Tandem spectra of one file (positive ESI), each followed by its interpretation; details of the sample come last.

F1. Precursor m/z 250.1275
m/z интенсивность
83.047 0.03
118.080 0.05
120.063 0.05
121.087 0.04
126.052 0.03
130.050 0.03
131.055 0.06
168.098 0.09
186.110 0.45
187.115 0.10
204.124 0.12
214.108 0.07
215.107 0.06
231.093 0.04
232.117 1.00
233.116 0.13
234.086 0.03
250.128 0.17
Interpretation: Best ion formula, uncertain: C10H20NO6+. This scan alone may not settle the call. Estimated probability 0.77. Retention time: 20 s.
Fragment ions: 121.087 C5H13O3+ (loss of C5H7NO3) | 186.110 C9H16NO3+ (loss of CH2O2 + H2O) | 204.124 C9H18NO4+ (loss of CH2O2) | 214.108 C10H16NO4+ (loss of 2 H2O) | 232.117 C10H18NO5+ (loss of H2O) | 250.128 C10H20NO6+ precursor

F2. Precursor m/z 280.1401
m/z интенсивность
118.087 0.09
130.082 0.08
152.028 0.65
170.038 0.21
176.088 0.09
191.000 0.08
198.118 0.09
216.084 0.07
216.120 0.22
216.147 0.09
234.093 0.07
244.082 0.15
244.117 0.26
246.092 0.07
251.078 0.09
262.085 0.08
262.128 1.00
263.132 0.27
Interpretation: Likely formula C11H21NO7 ([M+H]+, ion C11H22NO7+). This scan alone may not settle the call. Estimated probability 0.87. Retention time: 20 s.
Ranked candidates for C11H21NO7 [M+H]+: 0.08 CC(C)C(NCC(=O)C(O)C(O)C(O)CO)C(=O)O | 0.06 N-(1-Deoxy-1-fructosyl)valine, CC(C)C(NCC1(O)OC(CO)C(O)C1O)C(=O)O | 0.06 N-(1-deoxy-fructopyranos-1-yl)-valine betaine, CC(C)C(NCC1(O)OCC(O)C(O)C1O)C(=O)O | 0.80 other
Fragment ions: 216.084 C9H14NO5+ (loss of C2H8O2) | 216.120 C10H18NO4+ (loss of CH2O2 + H2O) | 244.117 C11H18NO5+ (loss of 2 H2O) | 262.128 C11H20NO6+ (loss of H2O)

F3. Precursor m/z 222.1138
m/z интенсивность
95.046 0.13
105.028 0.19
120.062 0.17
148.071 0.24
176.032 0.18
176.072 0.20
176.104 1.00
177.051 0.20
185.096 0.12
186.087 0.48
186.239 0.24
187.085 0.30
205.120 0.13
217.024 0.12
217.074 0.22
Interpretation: The ion is C12H16NO3+. This scan alone may not settle the call. Retention time: 59 s.

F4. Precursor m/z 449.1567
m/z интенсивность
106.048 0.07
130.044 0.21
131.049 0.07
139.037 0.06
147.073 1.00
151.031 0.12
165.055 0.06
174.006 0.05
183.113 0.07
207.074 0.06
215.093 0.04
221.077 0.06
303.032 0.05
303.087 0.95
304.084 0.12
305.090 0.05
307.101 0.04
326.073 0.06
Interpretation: Best ion formula, uncertain: C21H25N2O9+. This scan alone may not settle the call. Retention time: 117 s.

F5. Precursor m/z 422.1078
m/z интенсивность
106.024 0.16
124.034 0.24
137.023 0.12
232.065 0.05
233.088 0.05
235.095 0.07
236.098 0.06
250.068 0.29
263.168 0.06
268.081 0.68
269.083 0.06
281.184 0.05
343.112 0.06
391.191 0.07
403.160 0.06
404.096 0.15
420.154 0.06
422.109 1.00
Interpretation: Best ion formula, uncertain: C19H20NO10+. This ion alone may not settle the call. Estimated probability 0.51. Retention time: 146 s.
Fragment ions: 137.023 C7H5O3+ | 235.095 C13H15O4+ (loss of C6H5NO6) | 268.081 C12H14NO6+ (loss of C7H6O4) | 404.096 C19H18NO9+ (loss of H2O) | 422.109 C19H20NO10+ precursor

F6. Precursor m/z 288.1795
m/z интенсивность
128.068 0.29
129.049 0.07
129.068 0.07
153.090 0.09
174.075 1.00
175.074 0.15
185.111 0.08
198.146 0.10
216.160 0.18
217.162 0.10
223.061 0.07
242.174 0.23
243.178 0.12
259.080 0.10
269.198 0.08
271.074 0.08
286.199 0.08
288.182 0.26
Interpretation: Best ion formula, uncertain: C14H26NO5+. Estimated probability 0.61. Retention time: 150 s.
Fragment ions: 128.068 C6H10NO2+ (loss of C8H16O3) | 129.068 C10H9+ (loss of C4H17NO5) | 153.090 C9H13O2+ (loss of C5H13NO3) | 174.075 C7H12NO4+ (loss of C7H14O) | 175.074 C11H11O2+ (loss of C3H15NO3) | 198.146 C11H20NO2+ (loss of C3H6O3) | 216.160 C11H22NO3+ (loss of C3H4O2) | 242.174 C13H24NO3+ (loss of CH2O2) | 288.182 C14H26NO5+ precursor

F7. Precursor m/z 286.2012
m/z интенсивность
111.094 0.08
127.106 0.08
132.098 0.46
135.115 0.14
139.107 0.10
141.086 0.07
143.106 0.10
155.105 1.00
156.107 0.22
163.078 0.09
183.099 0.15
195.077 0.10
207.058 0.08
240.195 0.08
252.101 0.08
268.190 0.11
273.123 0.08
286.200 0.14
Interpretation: Best ion formula, uncertain: C15H28NO4+. Estimated probability 0.89. Retention time: 216 s.
Fragment ions: 135.115 C10H15+ (loss of C5H13NO4) | 143.106 C8H15O2+ (loss of C7H13NO2) | 155.105 C9H15O2+ (loss of C6H13NO2) | 183.099 C10H15O3+ (loss of C5H13NO) | 240.195 C14H26NO2+ (loss of CH2O2) | 268.190 C15H26NO3+ (loss of H2O) | 286.200 C15H28NO4+ precursor

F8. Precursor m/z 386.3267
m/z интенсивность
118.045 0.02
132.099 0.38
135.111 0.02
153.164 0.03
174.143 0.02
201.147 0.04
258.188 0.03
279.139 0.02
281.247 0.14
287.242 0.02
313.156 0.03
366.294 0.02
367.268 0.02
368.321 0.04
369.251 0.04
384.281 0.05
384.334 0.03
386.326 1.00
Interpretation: Best ion formula, uncertain: C22H44NO4+. Retention time: 271 s.

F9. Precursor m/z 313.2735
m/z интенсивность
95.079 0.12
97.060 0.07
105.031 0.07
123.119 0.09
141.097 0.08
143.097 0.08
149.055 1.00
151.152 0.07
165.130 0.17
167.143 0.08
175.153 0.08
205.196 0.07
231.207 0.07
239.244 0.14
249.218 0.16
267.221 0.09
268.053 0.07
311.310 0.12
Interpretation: Best ion formula, uncertain: C19H37O3+. Some main peaks are unassigned, so the spectrum may be mixed. Retention time: 321 s.

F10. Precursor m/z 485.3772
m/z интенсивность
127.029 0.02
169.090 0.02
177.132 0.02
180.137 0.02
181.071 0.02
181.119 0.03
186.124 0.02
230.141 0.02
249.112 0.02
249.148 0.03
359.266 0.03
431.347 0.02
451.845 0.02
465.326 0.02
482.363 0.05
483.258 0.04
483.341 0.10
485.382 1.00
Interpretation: Losses from the precursor: 3 H2O to 431.347. No confident formula. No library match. Retention time: 338 s.

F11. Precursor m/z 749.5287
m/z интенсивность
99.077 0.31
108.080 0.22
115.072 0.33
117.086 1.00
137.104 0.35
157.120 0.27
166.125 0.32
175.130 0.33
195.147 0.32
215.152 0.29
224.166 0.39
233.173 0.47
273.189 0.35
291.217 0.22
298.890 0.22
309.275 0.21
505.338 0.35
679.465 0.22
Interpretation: Best ion formula, uncertain: C42H78KO8+. This ion alone may not settle the call. Some main peaks are unassigned, so the spectrum may be mixed. Retention time: 409 s.

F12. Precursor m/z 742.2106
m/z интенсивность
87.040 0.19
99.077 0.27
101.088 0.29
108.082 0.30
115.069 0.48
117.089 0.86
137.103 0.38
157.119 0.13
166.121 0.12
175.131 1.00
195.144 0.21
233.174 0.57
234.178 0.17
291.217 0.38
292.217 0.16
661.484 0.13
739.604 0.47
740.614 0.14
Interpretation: By mass alone: 108.082 C7H10N+. No confident formula. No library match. Retention time: 410 s.

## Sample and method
Sample origin: Homo sapiens
Mass spectrometer: maXis
Clinical group: healthy
Material: skin
Title: DrugMetabolism
Keywords: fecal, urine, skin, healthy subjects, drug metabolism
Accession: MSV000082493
